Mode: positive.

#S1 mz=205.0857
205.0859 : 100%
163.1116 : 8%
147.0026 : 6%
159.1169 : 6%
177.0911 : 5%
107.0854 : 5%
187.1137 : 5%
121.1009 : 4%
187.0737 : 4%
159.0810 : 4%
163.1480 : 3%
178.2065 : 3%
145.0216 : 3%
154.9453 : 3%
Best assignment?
Tentative composition C12H13O3+. RT 570 s.

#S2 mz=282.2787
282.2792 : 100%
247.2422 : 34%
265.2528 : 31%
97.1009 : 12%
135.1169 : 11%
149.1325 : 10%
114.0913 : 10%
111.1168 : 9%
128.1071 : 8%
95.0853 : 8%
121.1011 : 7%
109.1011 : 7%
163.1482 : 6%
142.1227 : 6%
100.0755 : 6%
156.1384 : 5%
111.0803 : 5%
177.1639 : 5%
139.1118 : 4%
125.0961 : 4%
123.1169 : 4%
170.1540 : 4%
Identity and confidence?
A weak lead: FA 18:1 amide, C18H35NO, [M+H]+. RT 571 s.
Annotated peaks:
95.0853 C7H11+
97.1009 C7H13+
100.0755 C5H10NO+
109.1011 C8H13+
111.0803 C7H11O+
111.1168 C8H15+
114.0913 C6H12NO+
121.1011 C9H13+
123.1169 C9H15+
125.0961 C8H13O+
128.1071 C7H14NO+
135.1169 C10H15+
139.1118 C9H15O+
142.1227 C8H16NO+
149.1325 C11H17+
156.1384 C9H18NO+
170.1540 C10H20NO+
247.2422 C18H31+ (loss of H2O + NH3)
265.2528 C18H33O+ (loss of NH3)
282.2792 C18H36NO+ (precursor)

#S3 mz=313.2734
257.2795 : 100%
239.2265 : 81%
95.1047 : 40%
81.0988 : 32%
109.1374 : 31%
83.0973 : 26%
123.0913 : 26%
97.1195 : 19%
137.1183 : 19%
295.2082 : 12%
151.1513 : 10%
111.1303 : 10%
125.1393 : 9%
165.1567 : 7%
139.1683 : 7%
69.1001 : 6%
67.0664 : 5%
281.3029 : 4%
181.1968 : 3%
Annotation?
Tentative composition C19H37O3+. This scan alone may not settle the call. Some main peaks are unassigned, so the spectrum may be mixed. RT 575 s.

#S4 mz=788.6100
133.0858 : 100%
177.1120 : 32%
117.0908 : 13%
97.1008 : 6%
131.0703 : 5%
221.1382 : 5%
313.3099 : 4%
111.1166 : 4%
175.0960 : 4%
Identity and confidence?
Tentatively CCCCCCCCCCCCCCCCOCCOCCOCCOCCOCCOCCOCCOCCOCCOCCOCCOCCO or a related isomer (C40H82O13, [M+NH4]+). Likely class: Organooxygen compounds. RT 576 s.
Possible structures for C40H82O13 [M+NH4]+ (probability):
0.58 CCCCCCCCCCCCCCCCOCCOCCOCCOCCOCCOCCOCCOCCOCCOCCOCCOCCO
0.04 CCCCCCCCC(CCCCCC)COCCOCCOCCOCCOCCOCCOCCOCCOCCOCCOCCOCCO
0.38 other
Annotated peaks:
97.1008 C7H13+
117.0908 C6H13O2+
131.0703 C6H11O3+
133.0858 C6H13O3+
177.1120 C8H17O4+
221.1382 C10H21O5+
313.3099 C20H41O2+

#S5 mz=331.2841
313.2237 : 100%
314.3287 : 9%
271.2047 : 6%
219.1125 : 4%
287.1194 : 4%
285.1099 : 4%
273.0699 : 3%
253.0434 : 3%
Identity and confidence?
Tentative composition C19H39O4+. This scan alone may not settle the call. Some main peaks are unassigned, so the spectrum may be mixed. RT 579 s.

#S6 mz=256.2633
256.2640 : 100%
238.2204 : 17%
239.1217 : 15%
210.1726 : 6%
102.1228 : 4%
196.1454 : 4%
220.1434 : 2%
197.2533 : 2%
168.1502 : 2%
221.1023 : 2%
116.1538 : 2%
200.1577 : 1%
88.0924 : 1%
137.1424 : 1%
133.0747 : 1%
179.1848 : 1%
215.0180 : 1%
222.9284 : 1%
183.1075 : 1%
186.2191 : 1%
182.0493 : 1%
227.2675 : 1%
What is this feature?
Tentative composition C16H34NO+. This scan alone may not settle the call. RT 586 s.

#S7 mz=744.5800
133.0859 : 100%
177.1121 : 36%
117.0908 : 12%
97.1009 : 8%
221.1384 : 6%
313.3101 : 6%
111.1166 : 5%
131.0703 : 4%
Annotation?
Tentatively CCCCCCCCCCCCCCCCOCCOCCOCCOCCOCCOCCOCCOCCOCCOCCOCCO or a related isomer (C38H78O12, [M+NH4]+). RT 586 s.
Possible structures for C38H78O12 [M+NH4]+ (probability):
0.62 CCCCCCCCCCCCCCCCOCCOCCOCCOCCOCCOCCOCCOCCOCCOCCOCCO
0.38 other
Annotated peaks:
97.1009 C7H13+
111.1166 C8H15+
117.0908 C6H13O2+
131.0703 C6H11O3+
133.0859 C6H13O3+
177.1121 C8H17O4+
221.1384 C10H21O5+
313.3101 C20H41O2+

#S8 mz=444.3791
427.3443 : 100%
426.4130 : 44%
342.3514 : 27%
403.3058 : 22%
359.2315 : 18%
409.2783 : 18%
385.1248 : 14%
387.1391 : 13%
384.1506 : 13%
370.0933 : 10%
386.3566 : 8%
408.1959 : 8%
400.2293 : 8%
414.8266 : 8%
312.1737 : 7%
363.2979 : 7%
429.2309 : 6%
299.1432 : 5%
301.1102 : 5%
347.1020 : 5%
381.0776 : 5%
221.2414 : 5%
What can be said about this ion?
Tentative composition C24H50N3O4+. This scan alone may not settle the call. RT 589 s.

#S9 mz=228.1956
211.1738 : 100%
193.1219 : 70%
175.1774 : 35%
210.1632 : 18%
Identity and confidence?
Composition C13H26NO2+; not identified further. Some main peaks are unassigned, so the spectrum may be mixed. RT 591 s.

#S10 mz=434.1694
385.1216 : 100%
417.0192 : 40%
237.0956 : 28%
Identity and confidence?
Tentative composition C22H26F2N3O2S+. This scan alone may not settle the call. RT 605 s.

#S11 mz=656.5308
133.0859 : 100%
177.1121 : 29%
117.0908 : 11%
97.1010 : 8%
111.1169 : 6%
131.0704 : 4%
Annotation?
Tentatively CCCCCCCCCCCCCCCCOCCOCCOCCOCCOCCOCCOCCOCCOCCO or a related isomer (C34H70O10, [M+NH4]+). Likely class: Organooxygen compounds. RT 606 s.
Possible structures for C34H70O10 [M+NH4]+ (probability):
0.63 CCCCCCCCCCCCCCCCOCCOCCOCCOCCOCCOCCOCCOCCOCCO
0.37 other
Annotated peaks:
97.1010 C7H13+
111.1169 C8H15+
117.0908 C6H13O2+
131.0704 C6H11O3+

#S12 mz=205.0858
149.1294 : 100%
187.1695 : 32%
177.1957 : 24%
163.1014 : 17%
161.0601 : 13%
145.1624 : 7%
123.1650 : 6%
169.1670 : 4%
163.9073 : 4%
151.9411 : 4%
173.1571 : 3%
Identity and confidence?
Tentative composition C12H13O3+. This scan alone may not settle the call. Some main peaks are unassigned, so the spectrum may be mixed. RT 610 s.

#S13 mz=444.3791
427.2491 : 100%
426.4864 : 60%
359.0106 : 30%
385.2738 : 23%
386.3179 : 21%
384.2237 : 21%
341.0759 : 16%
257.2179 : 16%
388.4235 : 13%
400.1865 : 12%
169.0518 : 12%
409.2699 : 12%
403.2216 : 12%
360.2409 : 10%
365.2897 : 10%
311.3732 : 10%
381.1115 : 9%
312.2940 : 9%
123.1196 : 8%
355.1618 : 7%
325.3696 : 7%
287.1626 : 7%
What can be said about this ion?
Reads as siloxane background ion. This scan alone may not settle the call. RT 613 s.

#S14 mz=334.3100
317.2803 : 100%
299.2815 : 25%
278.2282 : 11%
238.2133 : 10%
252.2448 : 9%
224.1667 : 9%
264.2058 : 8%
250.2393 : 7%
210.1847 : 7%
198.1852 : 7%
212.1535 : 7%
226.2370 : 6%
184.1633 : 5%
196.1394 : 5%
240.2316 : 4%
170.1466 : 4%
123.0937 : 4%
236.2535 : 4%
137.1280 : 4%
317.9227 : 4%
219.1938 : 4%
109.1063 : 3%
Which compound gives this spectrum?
Tentative composition C22H40NO+. RT 629 s.

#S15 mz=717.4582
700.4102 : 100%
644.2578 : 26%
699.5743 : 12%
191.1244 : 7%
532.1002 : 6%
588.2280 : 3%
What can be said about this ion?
Tentative composition C42H61N4O6+. This scan alone may not settle the call. Some main peaks are unassigned, so the spectrum may be mixed. RT 637 s.

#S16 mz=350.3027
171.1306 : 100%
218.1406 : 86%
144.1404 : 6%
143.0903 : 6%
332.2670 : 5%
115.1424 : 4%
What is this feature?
Composition C20H41NNaO2+; not identified further. Another ion of the same compound would help confirm this. RT 646 s.

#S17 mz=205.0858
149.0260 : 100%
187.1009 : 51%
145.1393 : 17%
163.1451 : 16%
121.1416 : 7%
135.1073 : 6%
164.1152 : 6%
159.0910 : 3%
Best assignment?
Composition C12H13O3+; not identified further. This scan alone may not settle the call. Some main peaks are unassigned, so the spectrum may be mixed. RT 653 s.

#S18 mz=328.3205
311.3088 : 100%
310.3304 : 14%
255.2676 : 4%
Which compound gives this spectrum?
Composition C20H42NO2+; not identified further. Some main peaks are unassigned, so the spectrum may be mixed. RT 658 s.

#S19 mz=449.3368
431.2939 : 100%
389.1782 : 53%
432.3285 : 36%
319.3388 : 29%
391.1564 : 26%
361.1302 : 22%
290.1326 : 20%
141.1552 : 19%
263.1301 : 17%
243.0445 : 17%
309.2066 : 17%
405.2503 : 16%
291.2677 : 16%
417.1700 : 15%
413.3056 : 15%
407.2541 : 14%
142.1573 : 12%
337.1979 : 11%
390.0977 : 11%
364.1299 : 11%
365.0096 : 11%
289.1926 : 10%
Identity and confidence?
Tentative composition C26H45N2O4+. This scan alone may not settle the call. Some main peaks are unassigned, so the spectrum may be mixed. RT 670 s.

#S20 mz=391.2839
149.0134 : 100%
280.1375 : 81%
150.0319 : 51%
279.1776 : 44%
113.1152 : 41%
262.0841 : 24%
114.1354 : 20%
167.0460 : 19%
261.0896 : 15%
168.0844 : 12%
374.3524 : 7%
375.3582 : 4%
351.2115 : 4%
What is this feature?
Tentative composition C24H39O4+. This scan alone may not settle the call. Some main peaks are unassigned, so the spectrum may be mixed. RT 671 s.

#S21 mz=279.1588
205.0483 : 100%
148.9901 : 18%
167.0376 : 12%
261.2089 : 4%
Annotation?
Composition C16H23O4+; not identified further. This scan alone may not settle the call. Some main peaks are unassigned, so the spectrum may be mixed. RT 677 s.

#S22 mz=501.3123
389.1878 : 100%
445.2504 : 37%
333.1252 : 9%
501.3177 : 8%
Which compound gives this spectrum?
C30H46O4P+; most likely C30H45O4P as [M+H]+. No structure assigned. RT 681 s.
Possible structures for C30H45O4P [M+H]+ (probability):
0.22 CC1c2cc(C(C)(C)C)cc(C(C)(C)C)c2OP(=O)(O)Oc2c1cc(C(C)(C)C)cc2C(C)(C)C
0.06 Cc1c(C(C)(C)C)cc(C(C)(C)C)c2c1-c1c(C)c(C(C)(C)C)cc(C(C)(C)C)c1OP(=O)(O)O2
0.04 CC(C)(C)c1cc2c(c(C(C)(C)C)c1)OP(=O)(O)Oc1c(cc(C(C)(C)C)cc1C(C)(C)C)CC2
0.68 other
Annotated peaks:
333.1252 C18H22O4P+
389.1878 C22H30O4P+
445.2504 C26H38O4P+ (loss of C4H8)
501.3177 C30H46O4P+ (precursor)

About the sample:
Organism: Homo sapiens
Mass spectrometer: LTQ Velos ETD
Method: LC-MS/MS lipidomics, positive mode
Material: cerebrospinal fluid
Clinical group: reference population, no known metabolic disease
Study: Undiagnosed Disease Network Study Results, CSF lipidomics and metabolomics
